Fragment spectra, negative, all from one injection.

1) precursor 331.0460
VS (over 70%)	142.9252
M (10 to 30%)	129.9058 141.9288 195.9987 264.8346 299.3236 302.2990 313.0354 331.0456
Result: Reads as inorganic or metal-containing ion. A better scan would help confirm this. Elutes at 798 s. Collision energy 40.

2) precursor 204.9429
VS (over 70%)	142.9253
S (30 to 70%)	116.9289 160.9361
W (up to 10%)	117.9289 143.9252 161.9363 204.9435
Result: Reads as inorganic or metal-containing ion. Elutes at 798 s. Collision energy 40.

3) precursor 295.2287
VS (over 70%)	295.2285 [precursor]
W (up to 10%)	57.9398 102.0986 116.9286 157.0866 [C8H13O3-] 195.1399 [C12H19O2-] 277.2184 [C18H29O2-]
Result: Probably FA 18:2;O, C18H32O3, as [M-H]-. Elutes at 799 s. Collision energy 40.

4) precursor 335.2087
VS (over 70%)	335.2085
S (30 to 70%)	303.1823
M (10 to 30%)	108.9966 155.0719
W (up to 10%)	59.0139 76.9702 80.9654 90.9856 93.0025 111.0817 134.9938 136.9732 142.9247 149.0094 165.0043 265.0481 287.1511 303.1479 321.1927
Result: Losses from the precursor: CH4O to 303.1823. Ranked ion formulas (unconfirmed): C16H31O7- (63% of fragment height). Top candidate: [M-H]- of C16H32O7. Under C16H31O7-: fragments: 321.1927 C15H29O7-, 303.1823 C15H27O6-, 287.1511 C14H23O6-, 165.0043 C4H5O7-, 155.0719 C8H11O3-, 149.0094 C4H5O6-, 136.9732 C2HO7-, 134.9938 C3H3O6-, 111.0817 C7H11O-, 59.0139 C2H3O2-. Elutes at 799 s. Collision energy 40.

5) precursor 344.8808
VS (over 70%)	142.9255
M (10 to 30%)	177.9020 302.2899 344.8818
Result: Reads as inorganic or metal-containing ion. A better scan would help confirm this. Elutes at 799 s. Collision energy 40.

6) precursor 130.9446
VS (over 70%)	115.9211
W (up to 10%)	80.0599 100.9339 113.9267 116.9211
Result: Reads as inorganic or metal-containing ion. Elutes at 800 s. Collision energy 40.

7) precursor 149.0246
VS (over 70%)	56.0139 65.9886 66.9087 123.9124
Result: Tentative composition C8H5O3-. Much of the strong signal is not assigned to this ion. Elutes at 801 s. Collision energy 40.

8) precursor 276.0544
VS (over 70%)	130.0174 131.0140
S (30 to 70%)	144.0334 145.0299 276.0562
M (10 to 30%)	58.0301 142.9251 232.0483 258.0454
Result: Unassigned. Elutes at 802 s. Collision energy 40.

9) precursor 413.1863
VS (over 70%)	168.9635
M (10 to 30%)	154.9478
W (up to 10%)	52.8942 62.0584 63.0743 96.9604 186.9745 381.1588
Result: Ranked ion formulas (unconfirmed): C17H33O9S- (56% of fragment height). Elutes at 802 s. Collision energy 40.

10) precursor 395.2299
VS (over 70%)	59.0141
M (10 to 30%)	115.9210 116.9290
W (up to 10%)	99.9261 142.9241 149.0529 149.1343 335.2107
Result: Ranked ion formulas (unconfirmed): C18H35O9- (40% of fragment height). Under C18H35O9-: peaks explained: 149.1343 C11H17-, 59.0141 C2H3O2-. Elutes at 802 s. Collision energy 40.

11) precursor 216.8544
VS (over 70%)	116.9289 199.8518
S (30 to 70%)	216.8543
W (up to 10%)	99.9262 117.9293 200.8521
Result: Reads as inorganic or metal-containing ion. Elutes at 804 s. Collision energy 40.

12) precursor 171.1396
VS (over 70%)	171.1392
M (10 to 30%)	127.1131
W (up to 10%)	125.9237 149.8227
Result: Ion C10H19O2-, likely [M-H]- of C10H20O2; structure open. The spectrum may be mixed. Elutes at 804 s. Collision energy 40.

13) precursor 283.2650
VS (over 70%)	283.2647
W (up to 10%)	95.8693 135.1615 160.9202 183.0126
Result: Composition C18H35O2-; not identified further. Elutes at 804 s. Collision energy 40.

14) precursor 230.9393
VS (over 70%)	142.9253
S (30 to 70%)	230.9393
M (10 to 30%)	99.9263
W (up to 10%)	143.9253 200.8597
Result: Reads as inorganic or metal-containing ion. Elutes at 804 s. Collision energy 40.

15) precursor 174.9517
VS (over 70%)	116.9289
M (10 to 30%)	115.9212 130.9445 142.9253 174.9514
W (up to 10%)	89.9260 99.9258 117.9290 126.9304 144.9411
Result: Reads as inorganic or metal-containing ion. Elutes at 805 s. Collision energy 40.

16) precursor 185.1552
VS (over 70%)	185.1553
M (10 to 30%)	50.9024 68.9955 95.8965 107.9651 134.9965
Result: Ion C11H21O2-, likely [M-H]- of C11H22O2; structure open. Elutes at 805 s. Collision energy 40.

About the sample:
Species: Mus musculus
MS platform: Thermo Q Exactive HF hybrid Orbitrap
Genotype: FMR1 knockout
Material: anterior cingulate cortex
Sample: chromatography: Reversed phase; Thermo Hypersil GOLD aQ (100 x 2.1mm,1.9um); treatment: KO; sample source: Anterior Cingulate Cortex
Project: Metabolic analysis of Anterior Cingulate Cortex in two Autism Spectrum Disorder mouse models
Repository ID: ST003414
